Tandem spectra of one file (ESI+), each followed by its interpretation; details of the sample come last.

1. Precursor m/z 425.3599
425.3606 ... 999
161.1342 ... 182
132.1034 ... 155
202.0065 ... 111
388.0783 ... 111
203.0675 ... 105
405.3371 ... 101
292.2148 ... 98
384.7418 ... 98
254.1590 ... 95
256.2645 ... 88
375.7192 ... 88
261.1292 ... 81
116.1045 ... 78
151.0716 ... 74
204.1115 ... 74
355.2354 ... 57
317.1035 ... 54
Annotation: Tentative composition C26H49O4+. A better scan would help confirm this. RT = 514 s

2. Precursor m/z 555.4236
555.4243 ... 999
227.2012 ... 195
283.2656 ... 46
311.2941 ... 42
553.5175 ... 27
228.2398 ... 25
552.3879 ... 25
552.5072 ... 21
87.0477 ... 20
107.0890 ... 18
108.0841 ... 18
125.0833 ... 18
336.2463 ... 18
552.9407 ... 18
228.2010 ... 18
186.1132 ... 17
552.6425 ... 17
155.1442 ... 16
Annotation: [M+Na]+ of C30H60O7; a weak lead is CCCCCCCCCCCC(=O)OCCOCCOCCOCCOCCOCCCCCCCC or something close to it. A better scan would help confirm this. RT = 520 s.
Structure candidates for C30H60O7 [M+Na]+, most likely first: CCCCCCCCCCCC(=O)OCCOCCOCCOCCOCCOCCCCCCCC, p=61%; other, p=39%

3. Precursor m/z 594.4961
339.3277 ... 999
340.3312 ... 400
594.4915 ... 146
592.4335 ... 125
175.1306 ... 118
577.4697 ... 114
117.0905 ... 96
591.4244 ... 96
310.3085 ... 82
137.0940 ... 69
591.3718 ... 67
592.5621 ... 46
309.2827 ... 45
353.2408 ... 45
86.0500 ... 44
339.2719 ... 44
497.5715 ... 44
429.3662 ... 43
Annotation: Losses from the precursor: NH3 to 577.4697. Tentative composition C32H68NO8+. This ion alone may not settle the call. Much of the strong signal is not assigned to this ion. RT = 519 s

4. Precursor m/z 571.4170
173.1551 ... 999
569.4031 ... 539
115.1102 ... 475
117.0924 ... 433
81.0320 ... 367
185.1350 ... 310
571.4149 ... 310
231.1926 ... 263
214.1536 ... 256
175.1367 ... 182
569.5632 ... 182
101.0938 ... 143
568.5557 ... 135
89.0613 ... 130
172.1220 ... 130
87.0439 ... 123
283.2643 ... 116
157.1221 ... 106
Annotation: Small ions: 87.0439 C4H7O2+. RT = 515 s

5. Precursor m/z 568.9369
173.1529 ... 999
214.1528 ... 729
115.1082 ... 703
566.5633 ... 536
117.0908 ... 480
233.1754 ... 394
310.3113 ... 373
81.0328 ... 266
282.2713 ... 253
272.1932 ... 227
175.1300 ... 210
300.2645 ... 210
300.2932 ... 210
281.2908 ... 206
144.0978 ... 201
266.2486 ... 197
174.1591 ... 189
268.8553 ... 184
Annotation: No confident match or formula. RT = 513 s

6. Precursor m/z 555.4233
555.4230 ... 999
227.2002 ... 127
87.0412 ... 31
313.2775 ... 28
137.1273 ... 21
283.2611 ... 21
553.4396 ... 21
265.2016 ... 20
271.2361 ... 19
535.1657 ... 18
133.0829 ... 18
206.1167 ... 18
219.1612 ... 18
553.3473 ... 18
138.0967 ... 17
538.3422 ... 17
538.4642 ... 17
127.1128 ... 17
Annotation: Ion formula C30H60NaO7+; adduct and structure open. A better scan would help confirm this. RT = 521 s

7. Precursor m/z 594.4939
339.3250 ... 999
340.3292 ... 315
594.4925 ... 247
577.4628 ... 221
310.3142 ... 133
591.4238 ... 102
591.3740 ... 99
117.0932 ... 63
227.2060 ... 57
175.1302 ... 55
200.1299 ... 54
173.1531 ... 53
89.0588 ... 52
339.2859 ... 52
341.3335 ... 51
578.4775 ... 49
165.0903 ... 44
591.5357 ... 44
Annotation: Assigned ions: 577.4628 C32H65O8+, 173.1531 C10H21O2+. Ion C32H68NO8+, likely [M+NH4]+ of C32H64O8; structure open. Much of the strong signal is not assigned to this ion. RT = 520 s

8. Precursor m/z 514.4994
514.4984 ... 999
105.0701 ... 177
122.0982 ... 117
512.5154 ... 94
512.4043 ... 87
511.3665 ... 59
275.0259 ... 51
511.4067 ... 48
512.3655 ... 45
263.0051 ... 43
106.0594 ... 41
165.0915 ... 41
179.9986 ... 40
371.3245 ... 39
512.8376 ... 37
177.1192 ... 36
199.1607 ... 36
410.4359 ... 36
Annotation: Small ions: 165.0915 C10H13O2+, 105.0701 C8H9+. RT = 517 s

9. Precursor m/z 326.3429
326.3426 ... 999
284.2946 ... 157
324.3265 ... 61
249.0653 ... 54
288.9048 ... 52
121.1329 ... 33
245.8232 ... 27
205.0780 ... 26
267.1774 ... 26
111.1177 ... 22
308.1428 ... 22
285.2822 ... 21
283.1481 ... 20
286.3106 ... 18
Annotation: Losses from the precursor: C3H6 to 284.2946. Ion formula C21H44NO+; adduct and structure open. A better scan would help confirm this. RT = 505 s

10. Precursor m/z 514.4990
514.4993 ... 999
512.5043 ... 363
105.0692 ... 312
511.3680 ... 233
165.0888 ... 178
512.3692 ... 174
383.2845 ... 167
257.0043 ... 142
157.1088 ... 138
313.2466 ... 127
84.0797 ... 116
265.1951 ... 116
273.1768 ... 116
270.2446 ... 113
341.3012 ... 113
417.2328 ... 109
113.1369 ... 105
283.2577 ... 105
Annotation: Small ions: 105.0692 C8H9+, 84.0797 C5H10N+. RT = 515 s

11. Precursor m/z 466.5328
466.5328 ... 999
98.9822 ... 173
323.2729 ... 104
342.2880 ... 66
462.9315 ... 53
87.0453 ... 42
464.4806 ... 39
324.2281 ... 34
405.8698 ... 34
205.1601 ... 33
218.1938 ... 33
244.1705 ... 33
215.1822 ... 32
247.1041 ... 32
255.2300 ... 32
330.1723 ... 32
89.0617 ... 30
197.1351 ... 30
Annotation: Tentative composition C32H68N+. A better scan would help confirm this. RT = 504 s

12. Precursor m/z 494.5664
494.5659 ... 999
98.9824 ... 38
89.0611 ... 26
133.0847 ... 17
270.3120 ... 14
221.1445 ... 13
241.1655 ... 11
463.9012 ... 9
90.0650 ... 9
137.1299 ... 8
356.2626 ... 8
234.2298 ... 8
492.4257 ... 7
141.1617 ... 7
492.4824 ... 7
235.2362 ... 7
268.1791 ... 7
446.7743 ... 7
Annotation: Tentative composition C34H72N+. A better scan would help confirm this. RT = 511 s

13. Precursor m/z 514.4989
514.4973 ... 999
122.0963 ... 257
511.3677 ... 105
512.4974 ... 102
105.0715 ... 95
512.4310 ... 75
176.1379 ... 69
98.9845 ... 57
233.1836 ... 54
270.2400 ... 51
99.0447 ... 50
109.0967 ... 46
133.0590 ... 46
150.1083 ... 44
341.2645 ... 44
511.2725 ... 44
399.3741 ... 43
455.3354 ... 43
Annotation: Small ions: 122.0963 C8H12N+, 99.0447 C5H7O2+. RT = 516 s

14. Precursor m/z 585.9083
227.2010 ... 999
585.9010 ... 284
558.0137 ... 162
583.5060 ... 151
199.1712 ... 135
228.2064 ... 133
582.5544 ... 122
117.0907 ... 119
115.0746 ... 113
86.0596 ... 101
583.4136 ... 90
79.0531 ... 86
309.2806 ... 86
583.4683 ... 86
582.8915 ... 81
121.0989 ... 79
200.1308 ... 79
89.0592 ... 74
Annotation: Small ions: 89.0592 C4H9O2+, 86.0596 C4H8NO+. RT = 520 s

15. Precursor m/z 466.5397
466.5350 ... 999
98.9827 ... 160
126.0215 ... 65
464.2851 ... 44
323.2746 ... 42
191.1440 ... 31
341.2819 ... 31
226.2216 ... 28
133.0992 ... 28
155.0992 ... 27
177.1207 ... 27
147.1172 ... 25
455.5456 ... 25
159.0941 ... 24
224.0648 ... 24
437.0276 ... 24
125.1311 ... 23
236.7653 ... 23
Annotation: Small ions: 147.1172 C11H15+. RT = 506 s

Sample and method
Sample origin: Homo sapiens
Instrument: maXis
Study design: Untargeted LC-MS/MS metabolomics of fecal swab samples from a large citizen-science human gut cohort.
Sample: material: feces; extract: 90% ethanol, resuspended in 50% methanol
Study: AmericanGut3K dataset
MassIVE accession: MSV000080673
